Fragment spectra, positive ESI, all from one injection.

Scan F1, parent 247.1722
strong (>30%): 124.088
medium (5-30%): 148.088 165.117 166.115
weak (<5%): 80.933 83.061 86.049 107.965 125.098 134.974 135.136 149.097 151.070 165.092 [C10H13O2+] 188.998 189.060 205.116 207.153 222.977
Annotation: Ion formula probably C16H23O2+. A better scan would help confirm this. Confidence 0.86. Observed at 505 s.

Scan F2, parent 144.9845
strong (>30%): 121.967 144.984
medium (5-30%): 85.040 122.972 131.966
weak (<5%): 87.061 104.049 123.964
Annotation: Ion formula probably C5H2N2NaS+. A better scan would help confirm this. Some main peaks are unassigned, so the spectrum may be mixed. Observed at 503 s.

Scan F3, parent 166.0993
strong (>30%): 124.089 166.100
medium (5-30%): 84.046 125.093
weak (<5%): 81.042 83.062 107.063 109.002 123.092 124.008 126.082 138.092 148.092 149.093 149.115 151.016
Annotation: Mass differences fit C2H2O to 124.089. Low-mass fragments fit 84.046 C4H6NO+. Tentative formulas, best first: C8H12N3O+ 0.41. Observed at 505 s.

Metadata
Organism or sample type: Homo sapiens
Acquired on: impact
Method: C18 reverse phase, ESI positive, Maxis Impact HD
Clinical group: healthy
Extract: ethanol-water (9:1)
Time: day 12
Material: feces
Title: Malawi Legume Study
